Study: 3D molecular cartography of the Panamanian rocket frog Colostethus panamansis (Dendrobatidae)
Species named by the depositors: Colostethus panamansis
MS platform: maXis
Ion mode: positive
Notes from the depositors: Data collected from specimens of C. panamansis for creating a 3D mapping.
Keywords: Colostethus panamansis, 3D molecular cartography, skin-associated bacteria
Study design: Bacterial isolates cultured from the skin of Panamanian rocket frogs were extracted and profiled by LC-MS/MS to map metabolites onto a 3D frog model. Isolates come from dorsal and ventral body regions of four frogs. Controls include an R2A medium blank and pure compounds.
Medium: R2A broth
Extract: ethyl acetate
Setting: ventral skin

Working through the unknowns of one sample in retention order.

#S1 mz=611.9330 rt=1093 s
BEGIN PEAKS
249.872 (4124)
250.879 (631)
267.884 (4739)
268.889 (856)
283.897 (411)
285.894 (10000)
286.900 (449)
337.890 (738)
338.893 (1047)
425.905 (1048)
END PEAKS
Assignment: Likely inorganic or metal-containing ion.

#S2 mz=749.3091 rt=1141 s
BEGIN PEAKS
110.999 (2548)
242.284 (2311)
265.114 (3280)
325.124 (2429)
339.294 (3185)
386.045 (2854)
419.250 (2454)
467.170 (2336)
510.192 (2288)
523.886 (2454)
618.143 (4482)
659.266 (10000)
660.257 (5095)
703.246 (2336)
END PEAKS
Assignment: Tentative formulas, best first: C39H49N4O7S2+ 0.08. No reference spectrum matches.

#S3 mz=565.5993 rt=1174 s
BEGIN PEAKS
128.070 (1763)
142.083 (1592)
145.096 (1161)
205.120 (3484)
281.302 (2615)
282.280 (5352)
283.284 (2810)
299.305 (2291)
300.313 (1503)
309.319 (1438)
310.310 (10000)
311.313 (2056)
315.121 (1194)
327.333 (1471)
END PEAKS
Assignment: Ion C37H77N2O+, likely [M+H]+ of C37H76N2O; structure open. This scan alone may not settle the call.
Peaks: 310.310 = C20H40NO+; 299.305 = C18H39N2O+; 282.280 = C18H36NO+

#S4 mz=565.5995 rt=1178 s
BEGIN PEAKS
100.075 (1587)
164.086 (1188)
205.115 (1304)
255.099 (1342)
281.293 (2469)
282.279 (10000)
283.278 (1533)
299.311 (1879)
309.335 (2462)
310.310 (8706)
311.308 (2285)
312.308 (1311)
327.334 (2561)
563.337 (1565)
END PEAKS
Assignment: Ion C37H77N2O+, likely [M+H]+ of C37H76N2O; structure open. This scan alone may not settle the call.
Peaks: 327.334 = C20H43N2O+; 311.308 = C19H39N2O+; 310.310 = C20H40NO+; 283.278 = C17H35N2O+; 282.279 = C18H36NO+; 281.293 = C18H37N2+; 100.075 = C5H10NO+

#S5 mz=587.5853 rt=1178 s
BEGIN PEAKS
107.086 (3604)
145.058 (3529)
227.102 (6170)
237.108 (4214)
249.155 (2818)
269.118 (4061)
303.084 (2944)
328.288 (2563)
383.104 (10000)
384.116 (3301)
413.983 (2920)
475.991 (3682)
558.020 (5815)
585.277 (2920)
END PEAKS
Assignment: Ion formula C37H76N2NaO+; adduct and structure open. This ion alone may not settle the call.
